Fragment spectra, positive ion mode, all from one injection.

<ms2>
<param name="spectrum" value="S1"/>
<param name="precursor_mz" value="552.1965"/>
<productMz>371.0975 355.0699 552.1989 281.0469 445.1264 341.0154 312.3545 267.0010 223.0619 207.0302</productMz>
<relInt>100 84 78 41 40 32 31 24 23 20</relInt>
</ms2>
Likely siloxane background ion. (p = 0.95). RT = 5.3 min

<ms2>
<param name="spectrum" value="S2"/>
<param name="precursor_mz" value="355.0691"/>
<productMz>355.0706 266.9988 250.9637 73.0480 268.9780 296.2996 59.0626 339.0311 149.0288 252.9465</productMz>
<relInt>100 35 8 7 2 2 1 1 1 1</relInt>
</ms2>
Likely siloxane background ion. (p = 0.95). RT = 2.9 min

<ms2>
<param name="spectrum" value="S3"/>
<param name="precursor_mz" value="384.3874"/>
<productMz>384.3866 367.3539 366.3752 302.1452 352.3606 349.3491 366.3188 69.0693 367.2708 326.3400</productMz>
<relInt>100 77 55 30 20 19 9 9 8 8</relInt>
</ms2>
Neutral losses: CH4O to 352.3606, H2O + NH3 to 349.3491. By mass alone: 69.0693 C5H9+. No confident formula. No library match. RT = 3.4 min

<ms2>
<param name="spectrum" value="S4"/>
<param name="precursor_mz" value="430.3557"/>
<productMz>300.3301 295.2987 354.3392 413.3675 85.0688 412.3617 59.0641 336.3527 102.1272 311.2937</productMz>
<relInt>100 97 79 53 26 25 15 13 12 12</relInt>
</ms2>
By mass alone: 102.1272 C6H16N+. No confident formula. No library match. RT = 4.9 min

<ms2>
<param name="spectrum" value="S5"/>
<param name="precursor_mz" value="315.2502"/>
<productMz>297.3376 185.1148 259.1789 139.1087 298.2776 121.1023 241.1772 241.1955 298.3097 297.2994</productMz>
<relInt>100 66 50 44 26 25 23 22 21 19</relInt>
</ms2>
Composition C18H35O4+; not identified further. This scan alone may not settle the call. RT = 2.4 min

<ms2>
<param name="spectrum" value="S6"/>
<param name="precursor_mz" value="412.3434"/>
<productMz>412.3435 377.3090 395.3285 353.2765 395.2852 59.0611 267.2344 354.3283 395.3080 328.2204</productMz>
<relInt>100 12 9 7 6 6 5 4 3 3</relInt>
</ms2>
By mass alone: 59.0611 C2H7N2+. No confident formula. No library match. RT = 1.5 min

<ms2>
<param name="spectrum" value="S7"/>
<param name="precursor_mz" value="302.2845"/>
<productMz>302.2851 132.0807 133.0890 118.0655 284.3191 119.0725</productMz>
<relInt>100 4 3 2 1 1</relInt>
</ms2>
Candidate ion formulas, none certain: C21H36N+ (score 0.86, explains 84%). If right, neutral C21H35N, [M+H]+. If C21H36N+: peaks explained: 132.0807 C9H10N+, 118.0655 C8H8N+. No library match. RT = 5.0 min

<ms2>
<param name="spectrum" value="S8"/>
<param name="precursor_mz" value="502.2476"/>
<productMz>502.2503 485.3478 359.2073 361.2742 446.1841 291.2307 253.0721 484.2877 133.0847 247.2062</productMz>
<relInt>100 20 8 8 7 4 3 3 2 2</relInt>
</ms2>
Neutral losses: C4H8 to 446.1841. No confident formula. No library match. RT = 1.4 min

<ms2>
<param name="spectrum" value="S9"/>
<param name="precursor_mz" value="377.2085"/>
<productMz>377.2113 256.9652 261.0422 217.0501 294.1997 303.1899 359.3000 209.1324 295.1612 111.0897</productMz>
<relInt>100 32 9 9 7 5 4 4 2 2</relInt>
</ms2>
Composition C20H34KO4+; not identified further. This ion alone may not settle the call. RT = 1.2 min

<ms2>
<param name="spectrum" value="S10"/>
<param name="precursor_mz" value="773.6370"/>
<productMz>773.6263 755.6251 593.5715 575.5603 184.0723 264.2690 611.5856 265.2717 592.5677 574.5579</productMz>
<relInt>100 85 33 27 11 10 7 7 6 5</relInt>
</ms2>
Neutral losses: H2O to 755.6251, C6H12O6 to 593.5715. No confident formula. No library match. RT = 7.1 min

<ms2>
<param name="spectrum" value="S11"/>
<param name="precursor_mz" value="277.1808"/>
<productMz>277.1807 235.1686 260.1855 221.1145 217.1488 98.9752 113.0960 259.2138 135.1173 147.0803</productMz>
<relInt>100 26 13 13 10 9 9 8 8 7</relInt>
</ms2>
Best ion formula, uncertain: C17H25O3+. This scan alone may not settle the call. RT = 1.0 min

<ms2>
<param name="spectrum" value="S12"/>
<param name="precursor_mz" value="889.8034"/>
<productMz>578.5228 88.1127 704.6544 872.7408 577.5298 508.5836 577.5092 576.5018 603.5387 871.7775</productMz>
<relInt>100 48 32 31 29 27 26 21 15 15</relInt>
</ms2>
Best ion formula, uncertain: C56H106NO6+. What was isolated is the M+1 isotope of that ion. (p = 0.65). RT = 9.9 min

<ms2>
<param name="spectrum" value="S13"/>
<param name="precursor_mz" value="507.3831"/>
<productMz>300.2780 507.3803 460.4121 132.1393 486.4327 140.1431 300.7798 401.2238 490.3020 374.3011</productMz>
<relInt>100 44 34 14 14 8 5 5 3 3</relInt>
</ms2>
By mass alone: 140.1431 C9H18N+, 132.1393 C7H18NO+. No confident formula. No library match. RT = 0.8 min

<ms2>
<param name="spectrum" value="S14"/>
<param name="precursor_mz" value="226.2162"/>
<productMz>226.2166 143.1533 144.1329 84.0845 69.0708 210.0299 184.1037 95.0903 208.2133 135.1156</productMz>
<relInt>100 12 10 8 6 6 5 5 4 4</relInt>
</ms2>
Best ion formula, uncertain: C14H28NO+. This ion alone may not settle the call. RT = 0.9 min

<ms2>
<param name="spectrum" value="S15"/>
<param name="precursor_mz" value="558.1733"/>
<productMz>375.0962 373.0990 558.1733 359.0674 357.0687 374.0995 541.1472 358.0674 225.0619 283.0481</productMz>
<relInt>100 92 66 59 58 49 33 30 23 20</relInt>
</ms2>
Neutral losses: NH3 to 541.1472. Candidate ion formulas, none certain: C23H32N3O11S+ (score 0.24, explains 97%). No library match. RT = 2.9 min

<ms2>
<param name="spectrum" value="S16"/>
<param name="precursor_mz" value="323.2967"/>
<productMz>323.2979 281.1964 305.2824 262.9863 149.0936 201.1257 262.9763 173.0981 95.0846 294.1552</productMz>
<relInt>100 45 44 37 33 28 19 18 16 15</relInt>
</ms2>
No confident formula. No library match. RT = 2.4 min

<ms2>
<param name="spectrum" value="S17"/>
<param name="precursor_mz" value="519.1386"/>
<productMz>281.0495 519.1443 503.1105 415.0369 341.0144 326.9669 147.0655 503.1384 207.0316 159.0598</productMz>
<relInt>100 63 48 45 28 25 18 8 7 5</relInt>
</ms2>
Likely siloxane background ion. (p = 0.95). RT = 2.9 min

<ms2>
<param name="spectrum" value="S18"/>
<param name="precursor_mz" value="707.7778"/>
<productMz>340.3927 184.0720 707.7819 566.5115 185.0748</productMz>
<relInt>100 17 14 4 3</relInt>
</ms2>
Candidate ion formulas, none certain: C47H99N2O+ (score 0.13, explains 55%). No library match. RT = 6.5 min

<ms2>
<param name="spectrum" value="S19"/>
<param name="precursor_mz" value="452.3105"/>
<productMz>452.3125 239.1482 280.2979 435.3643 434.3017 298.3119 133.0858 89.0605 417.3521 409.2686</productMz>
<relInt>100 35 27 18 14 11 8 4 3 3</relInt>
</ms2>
Best ion formula, uncertain: C22H47NO6P+. This scan alone may not settle the call. RT = 2.4 min

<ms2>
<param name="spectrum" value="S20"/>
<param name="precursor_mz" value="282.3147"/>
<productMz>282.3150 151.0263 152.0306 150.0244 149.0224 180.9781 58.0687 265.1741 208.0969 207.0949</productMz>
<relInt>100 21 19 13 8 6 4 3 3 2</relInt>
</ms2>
No confident formula. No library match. RT = 5.0 min

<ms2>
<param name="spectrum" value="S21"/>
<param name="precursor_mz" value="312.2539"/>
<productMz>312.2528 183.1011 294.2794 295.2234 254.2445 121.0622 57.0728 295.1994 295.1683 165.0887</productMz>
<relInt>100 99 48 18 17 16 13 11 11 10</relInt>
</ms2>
Composition C18H34NO3+; not identified further. RT = 1.3 min

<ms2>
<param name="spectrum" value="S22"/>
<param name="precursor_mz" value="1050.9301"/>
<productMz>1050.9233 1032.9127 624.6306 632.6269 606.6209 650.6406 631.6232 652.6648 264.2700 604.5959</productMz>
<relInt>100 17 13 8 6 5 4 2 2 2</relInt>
<assignment>"C64H124NO9+ (precursor)" "C64H122NO8+ (H2O lost)" "C40H82NO3+" "" "C40H80NO2+" "C42H84NO3+" "" "C42H86NO3+" "C18H34N+" ""</assignment>
</ms2>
Ion C64H124NO9+, likely [M+H]+ of C64H123NO9; structure open. (p = 0.86). RT = 10.0 min.
Possible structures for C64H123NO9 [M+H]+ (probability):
- CCCCCCCCCCCCCC=CC(O)C(COC1OC(CO)C(O)C(O)C1OC(=O)CCCCCCCCCCCCCCC)NC(=O)CCCCCCCCCCCCCCCCCCCCCCC (in silico) 17%
- CCCCCCCCCCCCCC=CC(O)C(COC1OC(COC(=O)CCCCCCCCCCCCCCC)C(O)C(O)C1O)NC(=O)CCCCCCCCCCCCCCCCCCCCCCC (in silico) 7%
- something else 76%

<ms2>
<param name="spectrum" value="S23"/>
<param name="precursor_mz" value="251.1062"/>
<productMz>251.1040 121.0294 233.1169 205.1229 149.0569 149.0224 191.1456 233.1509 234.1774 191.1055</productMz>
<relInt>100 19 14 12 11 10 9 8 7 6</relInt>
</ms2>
No confident formula. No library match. RT = 0.5 min

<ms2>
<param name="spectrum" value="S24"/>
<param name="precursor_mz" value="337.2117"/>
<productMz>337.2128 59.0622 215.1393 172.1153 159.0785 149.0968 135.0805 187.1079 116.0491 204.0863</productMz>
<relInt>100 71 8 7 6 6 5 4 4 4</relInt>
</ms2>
By mass alone: 149.0968 C10H13O+, 116.0491 C8H6N+. No confident formula. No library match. RT = 1.5 min

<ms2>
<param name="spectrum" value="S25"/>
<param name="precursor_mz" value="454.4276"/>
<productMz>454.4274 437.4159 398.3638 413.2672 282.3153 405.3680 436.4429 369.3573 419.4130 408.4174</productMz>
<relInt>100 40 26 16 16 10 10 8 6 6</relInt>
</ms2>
Neutral losses: C4H8 to 398.3638. No confident formula. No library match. RT = 6.4 min

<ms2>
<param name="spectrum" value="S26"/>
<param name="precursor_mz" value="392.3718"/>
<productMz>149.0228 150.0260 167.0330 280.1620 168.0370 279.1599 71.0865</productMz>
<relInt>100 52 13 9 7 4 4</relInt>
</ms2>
Best ion formula, uncertain: C22H50NO4+. This spectrum alone may not be enough to confirm it. RT = 3.8 min

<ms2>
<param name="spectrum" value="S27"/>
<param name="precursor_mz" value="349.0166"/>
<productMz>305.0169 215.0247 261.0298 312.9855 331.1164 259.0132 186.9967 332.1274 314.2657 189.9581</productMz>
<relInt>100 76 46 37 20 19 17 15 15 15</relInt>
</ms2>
Candidate ion formulas, none certain: C11H13N2O7S2+ (score 0.13, explains 56%). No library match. RT = 0.4 min

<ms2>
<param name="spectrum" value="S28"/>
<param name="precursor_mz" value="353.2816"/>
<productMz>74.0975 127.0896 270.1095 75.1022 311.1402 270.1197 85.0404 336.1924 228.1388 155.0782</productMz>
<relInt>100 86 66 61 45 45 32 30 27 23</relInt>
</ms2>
By mass alone: 85.0404 C3H5N2O+, 74.0975 C4H12N+. No confident formula. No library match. RT = 8.3 min

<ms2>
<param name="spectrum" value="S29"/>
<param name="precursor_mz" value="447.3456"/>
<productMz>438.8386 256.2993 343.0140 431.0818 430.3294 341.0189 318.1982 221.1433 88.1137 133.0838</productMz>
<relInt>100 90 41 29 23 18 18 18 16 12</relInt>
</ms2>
Best ion formula, uncertain: C28H47O4+. This scan alone may not settle the call. RT = 3.0 min

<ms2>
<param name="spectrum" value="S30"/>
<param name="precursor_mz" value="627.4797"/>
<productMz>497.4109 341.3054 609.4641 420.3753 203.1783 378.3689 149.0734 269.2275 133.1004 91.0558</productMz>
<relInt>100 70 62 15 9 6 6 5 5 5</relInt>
<assignment>"" "C21H41O3+" "C35H65N2O4S+ (H2O lost)" "" "C15H23+" "" "C5H13N2OS+" "C20H29+" "C10H13+" ""</assignment>
</ms2>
Best ion formula, uncertain: C35H67N2O5S+. (p = 0.65). RT = 5.8 min.
Possible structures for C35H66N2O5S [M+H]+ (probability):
- CCCCCCCCC=CCCCCCCCCCCCCCC(=O)SCCNC(=O)CCNC(=O)C(O)C(C)(C)CO (in silico) 18%
- something else 82%

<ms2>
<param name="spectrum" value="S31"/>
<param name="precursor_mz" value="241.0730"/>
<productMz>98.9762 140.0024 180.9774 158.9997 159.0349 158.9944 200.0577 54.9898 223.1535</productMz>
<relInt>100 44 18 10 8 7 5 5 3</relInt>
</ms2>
Likely metal adduct ion. (p = 0.86). RT = 3.9 min

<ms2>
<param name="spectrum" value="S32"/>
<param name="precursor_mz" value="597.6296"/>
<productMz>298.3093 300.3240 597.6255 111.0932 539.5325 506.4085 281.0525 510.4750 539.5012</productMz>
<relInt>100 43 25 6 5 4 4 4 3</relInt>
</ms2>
Candidate ion formulas, none certain: C38H81N2O2+ (score 0.14, explains 36%). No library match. RT = 5.0 min

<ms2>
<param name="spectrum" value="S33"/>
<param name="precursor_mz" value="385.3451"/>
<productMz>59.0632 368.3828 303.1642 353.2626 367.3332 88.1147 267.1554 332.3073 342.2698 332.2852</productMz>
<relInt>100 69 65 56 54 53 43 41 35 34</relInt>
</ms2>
Neutral losses: H2O to 367.3332. No confident formula. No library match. RT = 1.4 min

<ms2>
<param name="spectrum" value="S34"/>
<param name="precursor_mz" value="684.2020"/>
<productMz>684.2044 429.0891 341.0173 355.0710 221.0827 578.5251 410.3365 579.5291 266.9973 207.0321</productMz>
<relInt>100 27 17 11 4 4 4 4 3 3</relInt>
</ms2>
Likely siloxane background ion. (p = 0.95). RT = 8.8 min

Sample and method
Species: Mus musculus
Treatment: high-fat diet
Time: 24 weeks of age
Material: dorsal root ganglia
Strain: C57BL/6
Dataset: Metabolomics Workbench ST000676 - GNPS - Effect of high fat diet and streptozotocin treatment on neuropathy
